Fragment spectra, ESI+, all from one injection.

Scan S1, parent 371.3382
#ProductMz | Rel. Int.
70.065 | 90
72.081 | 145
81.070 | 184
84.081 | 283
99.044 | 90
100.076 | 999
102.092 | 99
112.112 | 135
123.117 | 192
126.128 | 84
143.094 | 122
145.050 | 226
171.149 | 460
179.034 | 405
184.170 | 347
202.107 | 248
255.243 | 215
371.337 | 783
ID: Best ion formula, uncertain: C20H43N4O2+. A better scan would help confirm this. (p = 0.68). RT = 7.9 min.
Annotated peaks: 70.065 = C4H8N+ | 72.081 = C4H10N+ | 81.070 = C6H9+ | 84.081 = C5H10N+ | 99.044 = C5H7O2+ | 100.076 = C5H10NO+ | 102.092 = C5H12NO+ | 112.112 = C7H14N+ | 123.117 = C9H15+ | 126.128 = C8H16N+ | 171.149 = C9H19N2O+ | 184.170 = C11H22NO+ | 255.243 = C15H31N2O+ | 371.337 = C20H43N4O2+ (precursor)

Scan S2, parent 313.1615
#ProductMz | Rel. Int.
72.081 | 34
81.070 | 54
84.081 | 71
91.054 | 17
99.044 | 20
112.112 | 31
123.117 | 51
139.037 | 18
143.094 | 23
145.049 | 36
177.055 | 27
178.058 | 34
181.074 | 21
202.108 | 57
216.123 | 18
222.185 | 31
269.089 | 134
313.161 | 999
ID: Low-mass fragments fit 123.117 C9H15+, 112.112 C7H14N+, 99.044 C5H7O2+, 91.054 C7H7+, 84.081 C5H10N+, 81.070 C6H9+, 72.081 C4H10N+. Formula: undetermined. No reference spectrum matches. RT = 8.1 min

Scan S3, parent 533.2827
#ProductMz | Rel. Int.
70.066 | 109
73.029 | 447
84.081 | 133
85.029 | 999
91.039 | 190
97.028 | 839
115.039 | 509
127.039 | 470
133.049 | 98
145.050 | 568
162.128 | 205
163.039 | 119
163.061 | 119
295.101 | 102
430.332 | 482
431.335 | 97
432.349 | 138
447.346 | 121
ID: Low-mass fragments fit 162.128 C11H16N+, 127.039 C6H7O3+, 115.039 C5H7O3+, 97.028 C5H5O2+, 91.039 C3H7O3+, 85.029 C4H5O2+, 84.081 C5H10N+, 73.029 C3H5O2+, 70.066 C4H8N+. Candidate ion formulas, none certain: C26H42N2NaO8+ (score 0.20, explains 83%). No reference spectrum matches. RT = 8.3 min

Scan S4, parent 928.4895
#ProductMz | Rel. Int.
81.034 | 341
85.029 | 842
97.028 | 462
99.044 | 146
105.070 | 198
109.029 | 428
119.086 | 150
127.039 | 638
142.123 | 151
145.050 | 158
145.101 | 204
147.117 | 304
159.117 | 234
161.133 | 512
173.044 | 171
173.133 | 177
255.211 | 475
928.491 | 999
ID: Best ion formula, uncertain: C46H74NO18+. (p = 0.90). RT = 8.5 min.
Annotated peaks: 81.034 = C5H5O+ | 85.029 = C4H5O2+ | 97.028 = C5H5O2+ | 99.044 = C5H7O2+ | 105.070 = C8H9+ | 109.029 = C6H5O2+ | 119.086 = C9H11+ | 127.039 = C6H7O3+ | 142.123 = C8H16NO+ | 145.050 = C6H9O4+ | 145.101 = C11H13+ | 147.117 = C11H15+ | 159.117 = C12H15+ | 161.133 = C12H17+ | 173.044 = C7H9O5+ | 173.133 = C13H17+ | 255.211 = C19H27+ | 928.491 = C46H74NO18+ (precursor)

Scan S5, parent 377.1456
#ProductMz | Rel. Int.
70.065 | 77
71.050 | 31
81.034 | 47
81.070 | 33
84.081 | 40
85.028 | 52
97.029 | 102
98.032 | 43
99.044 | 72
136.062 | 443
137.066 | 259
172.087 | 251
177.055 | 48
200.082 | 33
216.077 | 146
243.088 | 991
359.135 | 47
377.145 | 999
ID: [M+H]+ of C17H20N4O6; probably Riboflavin, Cc1cc2nc3c(=O)[nH]c(=O)nc-3n(CC(O)C(O)C(O)CO)c2cc1C or a near isomer. A better scan would help confirm this. (p = 0.78). RT = 8.2 min.
Structure candidates for C17H20N4O6 [M+H]+, most likely first: Riboflavin, Cc1cc2nc3c(=O)[nH]c(=O)nc-3n(CC(O)C(O)C(O)CO)c2cc1C 40% | none of these 60%
Annotated peaks: 70.065 = C4H8N+ | 81.034 = C5H5O+ | 84.081 = C5H10N+ | 85.028 = C4H5O2+ | 97.029 = C5H5O2+ | 99.044 = C5H7O2+ | 172.087 = C10H10N3+ | 177.055 = C10H9O3+ | 216.077 = C11H10N3O2+ | 243.088 = C12H11N4O2+ | 359.135 = C17H19N4O5+ loss of H2O | 377.145 = C17H21N4O6+ (precursor)

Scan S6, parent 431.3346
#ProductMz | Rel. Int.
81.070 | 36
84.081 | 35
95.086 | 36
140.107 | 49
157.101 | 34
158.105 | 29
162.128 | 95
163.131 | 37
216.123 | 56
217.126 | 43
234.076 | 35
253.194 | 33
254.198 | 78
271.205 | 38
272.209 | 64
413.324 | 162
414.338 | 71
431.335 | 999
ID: C27H44NO3+; most likely C27H43NO3 as [M+H]+. No structure assigned. Class: Steroids and steroid derivatives. The selected precursor is its M+1 isotope peak. (p = 0.71). RT = 8.3 min

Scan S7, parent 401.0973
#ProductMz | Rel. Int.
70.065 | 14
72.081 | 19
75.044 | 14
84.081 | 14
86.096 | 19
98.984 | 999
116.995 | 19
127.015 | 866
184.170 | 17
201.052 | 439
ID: Best ion formula, uncertain: C10H27O12P2+. (p = 0.81). RT = 8.4 min.
Structure candidates for C5H13O6P [2M+H]+, most likely first: 2,3-dihydroxypropyl ethyl hydrogen phosphate, CCOP(=O)(O)OCC(O)CO 30% | 1,3-dihydroxypropan-2-yl ethyl hydrogen phosphate, CCOP(=O)(O)OC(CO)CO 19% | none of these 51%
Annotated peaks: 98.984 = H4O4P+ | 127.015 = C2H8O4P+ | 201.052 = C5H14O6P+

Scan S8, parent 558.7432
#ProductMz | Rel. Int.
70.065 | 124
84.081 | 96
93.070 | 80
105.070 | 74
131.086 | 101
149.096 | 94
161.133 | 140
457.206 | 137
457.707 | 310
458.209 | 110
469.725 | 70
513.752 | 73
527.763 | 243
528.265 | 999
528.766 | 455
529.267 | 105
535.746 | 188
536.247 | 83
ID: Low-mass fragments fit 161.133 C12H17+, 149.096 C10H13O+, 131.086 C10H11+, 105.070 C8H9+, 93.070 C7H9+, 84.081 C5H10N+, 70.065 C4H8N+. Formula: undetermined. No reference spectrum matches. RT = 8.5 min

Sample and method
Source: Solanum lycopersicum
MS platform: Q Exactive
Study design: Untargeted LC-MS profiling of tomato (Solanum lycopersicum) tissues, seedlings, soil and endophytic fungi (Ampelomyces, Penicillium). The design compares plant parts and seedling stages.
Time: 1 days post planting
Material: Seedling
Method: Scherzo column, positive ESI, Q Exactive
Extract: methanol-water (1:1)
Dataset: Tomato Endophyte Positive Mode
Repository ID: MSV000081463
